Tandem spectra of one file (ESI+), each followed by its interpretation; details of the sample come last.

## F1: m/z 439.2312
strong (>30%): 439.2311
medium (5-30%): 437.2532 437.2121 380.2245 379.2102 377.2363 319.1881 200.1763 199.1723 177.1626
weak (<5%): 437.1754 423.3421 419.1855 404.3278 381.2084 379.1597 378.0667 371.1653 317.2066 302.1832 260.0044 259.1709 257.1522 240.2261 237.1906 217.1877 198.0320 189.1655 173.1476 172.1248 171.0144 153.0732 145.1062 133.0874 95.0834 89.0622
Best ion formula, uncertain: C21H36NaO8+. This scan alone may not settle the call. tR 5.7 min.

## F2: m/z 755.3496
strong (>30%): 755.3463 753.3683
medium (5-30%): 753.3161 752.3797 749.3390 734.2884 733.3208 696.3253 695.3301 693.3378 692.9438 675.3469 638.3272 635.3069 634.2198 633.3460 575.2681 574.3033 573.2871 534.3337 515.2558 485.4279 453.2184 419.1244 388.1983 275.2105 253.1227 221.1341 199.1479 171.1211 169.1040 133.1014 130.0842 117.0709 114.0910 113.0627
Best ion formula, uncertain: C35H56NaO16+. This ion alone may not settle the call. tR 5.7 min.

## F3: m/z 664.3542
strong (>30%): 587.3046 [C29H47O12+] 287.2012 [C19H27O2+] 227.1819
medium (5-30%): 662.3921 609.2997 607.3043 588.3035 [C28H46NO12+] 585.3276 [C30H49O11+] 569.3141 [C26H49O13+] 547.2962 [C23H47O14+] 527.2811 [C27H43O10+] 525.3127 467.2664 441.3275 438.7546 429.2318 [C18H37O11+] 359.2241 347.2216 [C21H31O4+] 345.2200 [C25H29O+] 334.2042 327.2007 [C14H31O8+] 325.2056 285.2222 [C20H29O+] 243.1796 228.1855 174.0783 173.1344 169.0919 166.0918 157.0980 145.0978 133.1004 129.0701 [C10H9+] 119.0845 [C9H11+] 117.0735 87.0461
Best ion formula, uncertain: C31H54NO14+. This ion alone may not settle the call. Estimated probability 0.78. tR 5.7 min.

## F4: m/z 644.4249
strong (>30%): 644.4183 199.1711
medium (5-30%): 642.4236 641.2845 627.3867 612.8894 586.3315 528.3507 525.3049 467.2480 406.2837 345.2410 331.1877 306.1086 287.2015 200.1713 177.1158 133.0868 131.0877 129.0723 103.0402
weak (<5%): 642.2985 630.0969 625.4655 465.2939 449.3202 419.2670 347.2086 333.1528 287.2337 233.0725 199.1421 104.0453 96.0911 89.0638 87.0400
Best ion formula, uncertain: C30H62NO13+. This scan alone may not settle the call. tR 5.7 min.

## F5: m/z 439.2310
strong (>30%): 439.2311 [C21H36NaO8+ (precursor)]
medium (5-30%): 437.2512 379.2074 [C19H32NaO6+] 319.1854 [C17H28NaO4+] 177.1646
weak (<5%): 437.3063 437.2025 435.2163 428.8686 424.3353 424.2997 423.3298 380.2135 377.2337 320.1917 318.2300 317.2208 259.1676 [C15H24NaO2+] 214.0402 189.1617 185.0336 178.1686 175.1462 171.1198 138.9396 137.0964 [C9H13O+] 135.1201 133.0930 123.1132 121.1012 [C9H13+] 107.0867 107.0730 95.0851 [C7H11+] 93.0706 [C7H9+] 89.0579 81.0694 [C6H9+]
Ion formula C21H36NaO8+; adduct and structure open. This scan alone may not settle the call. Estimated probability 0.92. tR 5.7 min.

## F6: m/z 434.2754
strong (>30%): 357.2282 [C19H33O6+] 297.2081 [C20H27NO+•] 177.1650 121.1014 [C9H13+]
medium (5-30%): 434.2745 [C21H40NO8+ (precursor)] 359.2325 358.2263 355.2463 [C20H35O5+] 299.2122 298.2094 295.2111 [C14H31O6+] 238.1917 237.1862 217.1908 178.1668 149.1300 145.0726 136.1203 135.1163 [C10H15+] 109.1021 107.0866 95.0862 [C7H11+] 83.0836 81.0716 79.0539 [C6H7+]
weak (<5%): 415.2586 359.1832 356.2557 257.2360 237.2231 235.2085 197.1330 [C15H17+] 133.1061 108.0870 98.1051 97.1019
Ion formula C21H40NO8+; adduct and structure open. Class: Carboxylic acids and derivatives. Estimated probability 1.00. tR 5.7 min.

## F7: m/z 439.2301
strong (>30%): 439.2309 [C21H36NaO8+ (precursor)]
medium (5-30%): 437.2529 379.2114 [C21H31O6+] 319.1889 177.1667
weak (<5%): 437.3145 437.1908 423.3694 423.3267 421.3142 416.7457 389.1742 380.3339 380.2095 378.2354 373.3390 327.2141 317.2057 297.2077 259.1657 [C15H24NaO2+] 239.1854 237.1897 217.1982 200.0685 199.1704 175.1530 149.1360 135.1192 125.0954 [C8H13O+] 121.1015 [C9H13+] 107.0858 [C8H11+] 99.0764 95.0875 85.1006 [C6H13+] 81.0713 79.0551 [C6H7+]
Ion formula C21H36NaO8+; adduct and structure open. This scan alone may not settle the call. Estimated probability 0.92. tR 5.7 min.

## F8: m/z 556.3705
strong (>30%): 199.1699 [C12H23O2+]
medium (5-30%): 539.3365 257.1908 [C18H25O+] 200.1735 103.0400 89.0600 [C4H9O2+] 87.0434 [C4H7O2+]
weak (<5%): 554.8429 553.8345 551.3216 535.1422 495.2406 474.3527 465.2860 450.4031 439.2823 362.2414 331.2527 299.0703 295.0115 283.1834 278.1682 262.1674 259.2025 223.1709 213.1649 201.1815 159.1157 158.1030 147.0750 133.0844 131.0717 125.0836 104.0452 95.0834 91.0625
Best ion formula, uncertain: C26H54NO11+. This scan alone may not settle the call. Estimated probability 0.74. tR 5.6 min.

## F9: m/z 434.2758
strong (>30%): 357.2328 297.2067 [C17H29O4+] 237.1852 [C15H25O2+] 199.1696 [C12H23O2+] 177.1649
medium (5-30%): 434.2714 [C21H40NO8+ (precursor)] 401.6681 378.2381 377.2357 358.2378 355.2463 [C20H35O5+] 316.1620 295.2274 [C18H31O3+] 281.1384 263.1252 255.1959 [C15H27O3+] 237.0762 [C12H13O5+] 236.2116 235.2085 234.1846 [C15H24NO+] 219.2117 [C16H27+] 217.1936 [C16H25+] 200.1772 193.1606 178.1715 135.1180 133.0647 [C9H9O+] 123.1170 [C9H15+] 122.1059 121.1005 [C9H13+] 111.1189 109.1017 [C8H13+] 107.0854 [C8H11+] 95.0849 [C7H11+] 91.0554 79.0550 [C6H7+]
Best ion formula, uncertain: C21H40NO8+. Estimated probability 0.62. tR 5.7 min.

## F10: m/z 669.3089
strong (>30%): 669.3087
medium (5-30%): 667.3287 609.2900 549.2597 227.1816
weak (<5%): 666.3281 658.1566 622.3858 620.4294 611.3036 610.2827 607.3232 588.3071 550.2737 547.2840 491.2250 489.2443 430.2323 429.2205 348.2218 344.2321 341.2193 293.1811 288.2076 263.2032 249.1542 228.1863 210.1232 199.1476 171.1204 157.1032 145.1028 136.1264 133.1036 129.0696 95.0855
Best ion formula, uncertain: C31H50NaO14+. This scan alone may not settle the call. tR 5.8 min.

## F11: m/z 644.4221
strong (>30%): 644.4199 [C30H62NO13+ (precursor)] 199.1700 [C12H23O2+]
medium (5-30%): 627.3869 587.3073 527.2851 525.3067 516.3166 473.2652 465.2779 287.2037 243.1518 211.1431 200.1722 185.1319 [C14H17+] 103.0394 [C4H7O3+]
weak (<5%): 642.3146 641.5521 637.0250 604.7354 586.3210 567.3354 [C27H51O12+] 562.4059 390.2498 317.2129 317.1538 317.0575 299.3040 286.1861 274.1602 259.1960 203.1207 177.1113 173.1362 147.0655 [C6H11O4+] 124.0967 81.0739
Best ion formula, uncertain: C30H62NO13+. This scan alone may not settle the call. Estimated probability 0.84. tR 5.6 min.

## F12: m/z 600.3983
strong (>30%): 600.3929 [C28H58NO12+ (precursor)] 199.1700 [C12H23O2+]
medium (5-30%): 583.3649 [C28H55O12+] 547.3649 519.3784 517.3689 200.1703 133.0862 89.0605 [C4H9O2+]
weak (<5%): 598.2899 597.3318 597.2691 584.3671 582.4423 573.2958 554.2310 545.3282 508.2721 505.2483 452.1959 437.2298 429.2413 428.2090 418.2504 407.1335 384.1603 380.2946 361.2457 331.2128 259.1546 257.1767 251.0776 154.9402 103.0400 95.0882 83.0483
[M+NH4]+ of C28H54O12; best candidate, uncertain: CCCCCCCCCC(=O)OCCOCCOCCOCCOCCOCCOCCOCCOCC(=O)O. This scan alone may not settle the call. Estimated probability 0.66. tR 5.6 min.
Chance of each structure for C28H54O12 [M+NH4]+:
- CCCCCCCCCC(=O)OCCOCCOCCOCCOCCOCCOCCOCCOCC(=O)O (66%)
- not listed (34%)

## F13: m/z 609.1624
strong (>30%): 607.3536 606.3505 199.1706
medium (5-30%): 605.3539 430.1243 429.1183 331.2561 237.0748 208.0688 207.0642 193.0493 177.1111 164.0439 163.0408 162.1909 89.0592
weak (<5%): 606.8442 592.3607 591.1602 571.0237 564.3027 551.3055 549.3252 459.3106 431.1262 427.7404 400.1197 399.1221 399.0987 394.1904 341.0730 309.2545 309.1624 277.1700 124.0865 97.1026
Best ion formula, uncertain: C31H29O13+. This scan alone may not settle the call. tR 5.6 min.

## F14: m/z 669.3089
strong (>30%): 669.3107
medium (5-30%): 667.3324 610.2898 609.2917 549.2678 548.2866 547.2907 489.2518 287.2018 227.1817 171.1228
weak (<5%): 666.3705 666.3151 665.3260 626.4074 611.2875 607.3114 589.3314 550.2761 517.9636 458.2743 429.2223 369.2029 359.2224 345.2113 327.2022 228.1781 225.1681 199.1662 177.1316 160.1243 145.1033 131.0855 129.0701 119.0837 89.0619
Best ion formula, uncertain: C31H50NaO14+. tR 5.7 min.

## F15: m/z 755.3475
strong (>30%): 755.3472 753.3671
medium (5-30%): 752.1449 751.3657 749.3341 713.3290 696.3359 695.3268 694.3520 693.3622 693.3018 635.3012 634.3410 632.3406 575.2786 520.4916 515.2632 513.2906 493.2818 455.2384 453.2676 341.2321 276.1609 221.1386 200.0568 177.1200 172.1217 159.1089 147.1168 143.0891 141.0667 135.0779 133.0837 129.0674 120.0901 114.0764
Best ion formula, uncertain: C35H56NaO16+. This ion alone may not settle the call. tR 5.7 min.

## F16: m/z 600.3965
strong (>30%): 600.3959 [C28H58NO12+ (precursor)] 199.1701 [C12H23O2+]
medium (5-30%): 584.3680 583.3673 [C28H55O12+] 200.1748
weak (<5%): 597.3854 597.3365 591.3807 586.4033 565.9983 565.3260 563.4129 547.3212 517.3807 514.2253 507.1877 495.7980 479.2658 459.1710 439.2581 419.2611 407.1332 342.2145 317.2177 256.0094 251.1555 201.1743 191.0501 177.0881 171.1412 163.1070 159.1157 133.0892 103.0796 103.0380 95.0815
Best ion formula, uncertain: C28H58NO12+. This scan alone may not settle the call. Estimated probability 0.78. tR 5.6 min.

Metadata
Source: Homo sapiens
Instrument: maXis
Study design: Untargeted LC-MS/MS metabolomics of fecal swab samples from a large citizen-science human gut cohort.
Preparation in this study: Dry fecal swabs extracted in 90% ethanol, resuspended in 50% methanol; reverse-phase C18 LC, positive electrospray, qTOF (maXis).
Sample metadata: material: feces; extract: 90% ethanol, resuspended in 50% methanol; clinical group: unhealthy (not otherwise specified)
Title: AmericanGut3K dataset
Keywords: Fecal
Accession: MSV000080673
